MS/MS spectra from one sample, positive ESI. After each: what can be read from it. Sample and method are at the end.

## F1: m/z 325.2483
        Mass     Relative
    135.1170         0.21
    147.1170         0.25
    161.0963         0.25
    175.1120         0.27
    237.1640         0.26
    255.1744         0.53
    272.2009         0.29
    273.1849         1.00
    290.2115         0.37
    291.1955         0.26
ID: Ion formula probably C18H33N2O3+. The call may need more than this one scan. (p = 0.58). It comes off at 16.0 min.
Peak formulas, by exact mass: m/z 290.2115 C18H28NO2+ loss of H2O + NH3 | m/z 272.2009 C18H26NO+ loss of 2 H2O + NH3 | m/z 175.1120 C12H15O+ | m/z 161.0963 C11H13O+ | m/z 147.1170 C11H15+ | m/z 135.1170 C10H15+

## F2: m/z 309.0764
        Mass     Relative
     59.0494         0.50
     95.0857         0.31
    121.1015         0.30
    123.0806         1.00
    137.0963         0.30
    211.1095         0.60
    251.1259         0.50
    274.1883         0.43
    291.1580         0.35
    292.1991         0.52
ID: Small ions: 123.0806 C8H11O+, 95.0857 C7H11+, 59.0494 C3H7O+. It comes off at 16.0 min.

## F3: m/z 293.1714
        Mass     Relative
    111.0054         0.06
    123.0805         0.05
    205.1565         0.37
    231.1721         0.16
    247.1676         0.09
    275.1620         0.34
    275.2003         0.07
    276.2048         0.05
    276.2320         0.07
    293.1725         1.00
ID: C15H26NaO4+; most likely C15H26O4 as [M+Na]+. No structure assigned. (p = 0.79). It comes off at 16.0 min.
Peak formulas, by exact mass: m/z 293.1725 precursor | m/z 275.1620 C15H24NaO3+ loss of H2O | m/z 247.1676 C14H24NaO2+ loss of CH2O2 | m/z 231.1721 C14H24NaO+ loss of CH2O3 | m/z 205.1565 C12H22NaO+ loss of C3H4O3 | m/z 123.0805 C8H11O+ | m/z 111.0054 C3H4NaO3+

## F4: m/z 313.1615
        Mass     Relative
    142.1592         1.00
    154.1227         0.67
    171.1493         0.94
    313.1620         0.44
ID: Tentative formulas, best first: C11H25N2O8+ (100% of fragment height). It comes off at 16.0 min.

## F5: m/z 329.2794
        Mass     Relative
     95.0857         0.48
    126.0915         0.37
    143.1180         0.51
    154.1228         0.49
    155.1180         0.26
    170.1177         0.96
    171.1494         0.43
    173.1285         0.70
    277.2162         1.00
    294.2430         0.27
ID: Ion formula probably C18H37N2O3+. This ion alone may not settle the call. (p = 0.68). It comes off at 16.1 min.
Peak formulas, by exact mass: m/z 294.2430 C18H32NO2+ loss of H2O + NH3 | m/z 173.1285 C8H17N2O2+ | m/z 171.1494 C9H19N2O+ | m/z 170.1177 C9H16NO2+ | m/z 155.1180 C8H15N2O+ | m/z 154.1228 C9H16NO+ | m/z 143.1180 C7H15N2O+ | m/z 126.0915 C7H12NO+ | m/z 95.0857 C7H11+

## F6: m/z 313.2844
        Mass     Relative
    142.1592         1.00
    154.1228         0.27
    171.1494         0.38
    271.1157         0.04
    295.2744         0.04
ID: Ion formula probably C18H37N2O2+. (p = 0.81). It comes off at 16.1 min.
Peak formulas, by exact mass: m/z 295.2744 C18H35N2O+ loss of H2O | m/z 171.1494 C9H19N2O+ | m/z 154.1228 C9H16NO+ | m/z 142.1592 C9H20N+

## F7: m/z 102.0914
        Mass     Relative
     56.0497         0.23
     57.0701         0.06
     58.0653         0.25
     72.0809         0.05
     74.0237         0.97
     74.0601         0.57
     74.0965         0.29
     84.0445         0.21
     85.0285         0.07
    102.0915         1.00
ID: Ion formula C5H12NO+; adduct and structure open. (p = 1.00). It comes off at 16.1 min.
Peak formulas, by exact mass: m/z 102.0915 precursor | m/z 74.0965 C4H12N+ loss of CO | m/z 74.0601 C3H8NO+ loss of C2H4 | m/z 72.0809 C4H10N+ loss of CH2O | m/z 58.0653 C3H8N+ loss of C2H4O | m/z 57.0701 C4H9+ loss of CH3NO | m/z 56.0497 C3H6N+ loss of C2H6O

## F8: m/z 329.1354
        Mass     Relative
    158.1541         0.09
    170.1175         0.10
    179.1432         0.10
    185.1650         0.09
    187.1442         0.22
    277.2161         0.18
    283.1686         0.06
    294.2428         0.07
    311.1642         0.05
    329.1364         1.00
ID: Ion formula probably C17H22NaO5+. A better scan would help confirm this. It comes off at 16.2 min.

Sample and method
MS platform: Q Exactive HF
Method: LC-HRMS Q Exactive HF, positive mode
Setting: river, Luxembourg monitoring
Material: river surface water
Extract: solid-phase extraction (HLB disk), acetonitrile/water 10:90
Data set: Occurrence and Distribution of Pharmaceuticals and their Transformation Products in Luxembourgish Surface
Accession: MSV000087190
